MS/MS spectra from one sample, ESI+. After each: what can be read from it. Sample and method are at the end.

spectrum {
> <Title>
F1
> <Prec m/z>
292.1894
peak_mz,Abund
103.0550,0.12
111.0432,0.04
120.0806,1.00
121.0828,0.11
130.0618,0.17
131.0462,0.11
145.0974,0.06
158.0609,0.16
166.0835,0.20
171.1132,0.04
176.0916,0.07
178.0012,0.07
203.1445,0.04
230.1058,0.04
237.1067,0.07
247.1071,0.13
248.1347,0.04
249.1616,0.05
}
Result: C17H26NO3+; most likely C17H25NO3 as [M+H]+. No structure assigned. Likely class: Carboxylic acids and derivatives. This scan alone may not settle the call. Estimated probability 0.93. Retention 514 s.
Candidates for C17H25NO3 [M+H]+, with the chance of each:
Phe-C8:0, CCCCCCCC(=O)NC(Cc1ccccc1)C(=O)O 0.30
not listed 0.70
Fragment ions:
m/z 158.0609 C10H8NO+ (loss of C7H18O2)
m/z 120.0806 C8H10N+ (loss of C9H16O3)
m/z 111.0432 C6H7O2+ (loss of C11H19NO)
m/z 103.0550 C8H7+ (loss of C9H19NO3)

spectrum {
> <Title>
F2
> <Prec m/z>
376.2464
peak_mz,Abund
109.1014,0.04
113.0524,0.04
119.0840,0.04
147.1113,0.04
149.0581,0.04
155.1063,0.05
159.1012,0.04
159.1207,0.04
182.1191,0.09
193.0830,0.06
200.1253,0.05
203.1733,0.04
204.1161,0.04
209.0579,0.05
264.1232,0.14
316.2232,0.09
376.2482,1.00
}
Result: Tentative composition C20H35NNaO4+. This scan alone may not settle the call. Retention 538 s.

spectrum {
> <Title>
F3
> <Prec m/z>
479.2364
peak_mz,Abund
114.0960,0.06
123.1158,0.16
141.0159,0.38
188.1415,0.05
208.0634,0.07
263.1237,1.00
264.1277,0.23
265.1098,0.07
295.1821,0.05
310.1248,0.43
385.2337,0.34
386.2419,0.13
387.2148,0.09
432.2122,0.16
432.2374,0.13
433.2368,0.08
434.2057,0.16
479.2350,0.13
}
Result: C22H36N2NaO8+; most likely C22H36N2O8 as [M+Na]+. No structure assigned. Estimated probability 0.87. Retention 524 s.
Fragment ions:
m/z 479.2350 precursor
m/z 387.2148 C21H32NaO5+ (loss of CH4N2O3)
m/z 386.2419 C19H34N2O6+•
m/z 385.2337 C19H33N2O6+ (loss of C3H3NaO2)
m/z 295.1821 C19H23N2O+ (loss of C3H13NaO7)
m/z 263.1237 C10H19N2O6+
m/z 188.1415 C11H19NNa+
m/z 141.0159 C4H6NaO4+

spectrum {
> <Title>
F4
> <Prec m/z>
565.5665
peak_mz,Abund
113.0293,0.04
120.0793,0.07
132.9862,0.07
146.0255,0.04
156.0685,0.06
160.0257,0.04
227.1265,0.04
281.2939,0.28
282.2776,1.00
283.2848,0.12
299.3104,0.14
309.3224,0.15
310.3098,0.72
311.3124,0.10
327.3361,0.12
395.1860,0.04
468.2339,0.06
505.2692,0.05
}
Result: Ion formula C36H73N2O2+; adduct and structure open. This scan alone may not settle the call. Retention 533 s.

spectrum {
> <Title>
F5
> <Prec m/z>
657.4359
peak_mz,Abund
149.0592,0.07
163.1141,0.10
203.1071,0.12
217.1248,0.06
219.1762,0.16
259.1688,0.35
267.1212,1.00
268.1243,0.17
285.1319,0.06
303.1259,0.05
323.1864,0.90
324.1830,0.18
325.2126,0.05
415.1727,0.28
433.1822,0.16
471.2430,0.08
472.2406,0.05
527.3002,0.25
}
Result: Tentative composition C39H61O8+. This scan alone may not settle the call. Retention 566 s.

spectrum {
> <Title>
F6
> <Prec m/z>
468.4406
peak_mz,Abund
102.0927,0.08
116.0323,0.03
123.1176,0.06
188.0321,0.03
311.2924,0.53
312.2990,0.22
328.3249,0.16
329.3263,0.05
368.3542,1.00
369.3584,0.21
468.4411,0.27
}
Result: Ion formula C29H58NO3+; adduct and structure open. This scan alone may not settle the call. Retention 496 s.

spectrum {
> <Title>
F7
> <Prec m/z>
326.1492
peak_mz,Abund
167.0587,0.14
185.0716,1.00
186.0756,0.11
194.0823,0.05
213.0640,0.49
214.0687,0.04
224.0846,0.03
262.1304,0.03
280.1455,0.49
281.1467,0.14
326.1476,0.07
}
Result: C18H20N3O3+; most likely C18H19N3O3 as [M+H]+. No structure assigned. This scan alone may not settle the call. Estimated probability 0.93. Retention 536 s.
Candidates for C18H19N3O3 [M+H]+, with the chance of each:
CCC(C)C(NC(=O)c1cc2c(cn1)[nH]c1ccccc12)C(=O)O 0.10
CCC(C)C(NC(=O)c1nccc2c1[nH]c1ccccc12)C(=O)O (in silico) 0.09
CC(C)CC(NC(=O)c1cc2c(cn1)[nH]c1ccccc12)C(=O)O 0.04
not listed 0.77
Fragment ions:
m/z 326.1476 precursor
m/z 280.1455 C17H18N3O+ (loss of CH2O2)
m/z 194.0823 C10H12NO3+ (loss of C8H8N2)
m/z 185.0716 C11H9N2O+ (loss of C7H11NO2)
m/z 167.0587 C8H9NO3+•

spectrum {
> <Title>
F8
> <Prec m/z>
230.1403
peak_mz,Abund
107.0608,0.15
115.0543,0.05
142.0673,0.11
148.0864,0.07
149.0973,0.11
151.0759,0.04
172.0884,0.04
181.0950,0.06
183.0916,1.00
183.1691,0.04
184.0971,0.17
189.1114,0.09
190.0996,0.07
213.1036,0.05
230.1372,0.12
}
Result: Tentative composition C12H16N5+. This scan alone may not settle the call. Retention 528 s.

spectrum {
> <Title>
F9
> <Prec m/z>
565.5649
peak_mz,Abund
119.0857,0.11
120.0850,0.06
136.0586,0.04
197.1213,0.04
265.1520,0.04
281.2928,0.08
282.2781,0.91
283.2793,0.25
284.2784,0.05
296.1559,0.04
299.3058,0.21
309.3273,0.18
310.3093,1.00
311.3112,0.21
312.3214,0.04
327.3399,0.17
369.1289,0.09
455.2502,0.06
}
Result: C36H73N2O2+; most likely C36H72N2O2 as [M+H]+. No structure assigned. Estimated probability 0.79. Retention 544 s.
Candidates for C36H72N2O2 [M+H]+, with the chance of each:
N-[2-(hexadecanoylamino)ethyl]octadecanamide, CCCCCCCCCCCCCCCCCC(=O)NCCNC(=O)CCCCCCCCCCCCCCC 0.31
N-[4-(hexadecanoylamino)butyl]hexadecanamide, CCCCCCCCCCCCCCCC(=O)NCCCCNC(=O)CCCCCCCCCCCCCCC 0.10
not listed 0.59
Fragment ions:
m/z 310.3093 C20H40NO+
m/z 309.3273 C20H41N2+
m/z 299.3058 C18H39N2O+
m/z 282.2781 C18H36NO+
m/z 119.0857 C9H11+

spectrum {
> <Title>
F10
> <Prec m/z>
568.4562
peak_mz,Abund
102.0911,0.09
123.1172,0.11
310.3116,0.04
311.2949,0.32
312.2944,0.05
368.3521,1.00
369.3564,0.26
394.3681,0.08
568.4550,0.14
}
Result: C33H62NO6+; most likely C33H61NO6 as [M+H]+. No structure assigned. Estimated probability 0.85. Retention 505 s.
Candidates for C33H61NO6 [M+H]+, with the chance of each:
CCCCCCCCCCCCCCCCCC(=O)OCCN1C(C)(C)CC(OC(=O)CCC(=O)O)CC1(C)C (in silico) 0.21
not listed 0.79
Fragment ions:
m/z 568.4550 precursor
m/z 394.3681 C25H48NO2+ (loss of C8H14O4)
m/z 368.3521 C23H46NO2+
m/z 311.2949 C20H39O2+
m/z 123.1172 C9H15+
m/z 102.0911 C5H12NO+

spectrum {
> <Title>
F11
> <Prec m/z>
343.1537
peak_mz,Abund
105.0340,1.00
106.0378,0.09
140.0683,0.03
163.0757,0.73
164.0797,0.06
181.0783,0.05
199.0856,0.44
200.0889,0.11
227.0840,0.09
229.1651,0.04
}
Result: Tentatively Di(propylene glycol) dibenzoate, CC(COCC(C)OC(=O)c1ccccc1)OC(=O)c1ccccc1 (C20H22O5, [M+H]+). Estimated probability 0.51. Retention 511 s.
Candidates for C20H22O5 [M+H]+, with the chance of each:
Di(propylene glycol) dibenzoate, CC(COCC(C)OC(=O)c1ccccc1)OC(=O)c1ccccc1 0.51
2-(2-benzoyloxypropoxy)propyl benzoate, CC(COC(=O)c1ccccc1)OCC(C)OC(=O)c1ccccc1 0.11
3-(3-benzoyloxypropoxy)propyl benzoate, O=C(OCCCOCCCOC(=O)c1ccccc1)c1ccccc1 0.07
2-(1-benzoyloxypropan-2-yloxy)propyl benzoate, CC(COC(=O)c1ccccc1)OC(C)COC(=O)c1ccccc1 0.06
not listed 0.25
Fragment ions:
m/z 163.0757 C10H11O2+ (loss of C10H12O3)
m/z 105.0340 C7H5O+

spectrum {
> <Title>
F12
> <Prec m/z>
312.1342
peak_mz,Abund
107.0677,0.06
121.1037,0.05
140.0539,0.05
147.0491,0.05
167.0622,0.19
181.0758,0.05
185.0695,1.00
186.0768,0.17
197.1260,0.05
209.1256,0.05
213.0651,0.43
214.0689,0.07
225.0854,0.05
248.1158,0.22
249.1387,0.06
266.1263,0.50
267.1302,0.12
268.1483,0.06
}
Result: Tentative composition C17H18N3O3+. The call may need more than this one scan. Retention 524 s.

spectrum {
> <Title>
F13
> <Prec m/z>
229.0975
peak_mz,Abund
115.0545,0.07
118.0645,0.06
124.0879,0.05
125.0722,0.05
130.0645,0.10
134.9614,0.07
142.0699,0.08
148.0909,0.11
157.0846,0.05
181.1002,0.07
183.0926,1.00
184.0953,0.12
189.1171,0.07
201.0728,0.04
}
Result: Tentative composition C13H13N2O2+. The call may need more than this one scan. Estimated probability 0.70. Retention 534 s.
Candidates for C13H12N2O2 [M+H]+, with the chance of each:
CC1=NC(C(=O)O)Cc2c1[nH]c1ccccc21 0.38
not listed 0.62
Fragment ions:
m/z 183.0926 C12H11N2+ (loss of CH2O2)
m/z 130.0645 C9H8N+ (loss of C4H5NO2)
m/z 118.0645 C8H8N+ (loss of C5H5NO2)
m/z 115.0545 C9H7+ (loss of C4H6N2O2)

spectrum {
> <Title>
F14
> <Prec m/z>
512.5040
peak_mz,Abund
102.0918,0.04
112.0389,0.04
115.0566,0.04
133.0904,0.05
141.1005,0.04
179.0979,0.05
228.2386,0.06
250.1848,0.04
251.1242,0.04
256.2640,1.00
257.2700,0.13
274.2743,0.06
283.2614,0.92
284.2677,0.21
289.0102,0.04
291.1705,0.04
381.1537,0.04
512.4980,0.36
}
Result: Tentative composition C32H66NO3+. This scan alone may not settle the call. Retention 559 s.

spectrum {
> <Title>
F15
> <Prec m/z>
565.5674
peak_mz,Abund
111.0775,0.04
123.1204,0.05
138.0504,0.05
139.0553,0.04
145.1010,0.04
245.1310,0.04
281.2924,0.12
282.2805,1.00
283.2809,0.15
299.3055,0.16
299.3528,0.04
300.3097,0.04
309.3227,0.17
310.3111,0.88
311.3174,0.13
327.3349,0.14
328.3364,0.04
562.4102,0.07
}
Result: Likely N-[2-(hexadecanoylamino)ethyl]octadecanamide, CCCCCCCCCCCCCCCCCC(=O)NCCNC(=O)CCCCCCCCCCCCCCC or a close isomer (C36H72N2O2, [M+H]+). Likely class: Fatty Acyls. This scan alone may not settle the call. Estimated probability 0.73. Retention 548 s.
Candidates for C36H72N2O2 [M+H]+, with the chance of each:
N-[2-(hexadecanoylamino)ethyl]octadecanamide, CCCCCCCCCCCCCCCCCC(=O)NCCNC(=O)CCCCCCCCCCCCCCC 0.73
not listed 0.27
Fragment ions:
m/z 310.3111 C20H40NO+
m/z 299.3055 C18H39N2O+
m/z 282.2805 C18H36NO+
m/z 145.1010 C11H13+

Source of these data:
Organism: Staphylococcus aureus
Acquired on: maXis
Study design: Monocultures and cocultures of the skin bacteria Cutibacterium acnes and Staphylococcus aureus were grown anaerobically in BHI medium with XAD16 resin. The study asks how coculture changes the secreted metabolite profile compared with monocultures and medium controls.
Preparation in this study: XAD16 resin extracted with methanol, freeze-dried and resuspended; UPLC (Kinetex C18 50x2.1 mm) with maXis Q-TOF, ESI positive, MS/MS.
This injection: treatment: monoculture; setting: anaerobic; method: C18 reversed phase, maXis Q-TOF, ESI positive; medium: BHI with XAD16; strain: JE2; extract: methanol-water (4:1); material: culture XAD16 extract
Data set: C.acnes and S.aureus BHI coculture Pre XAD
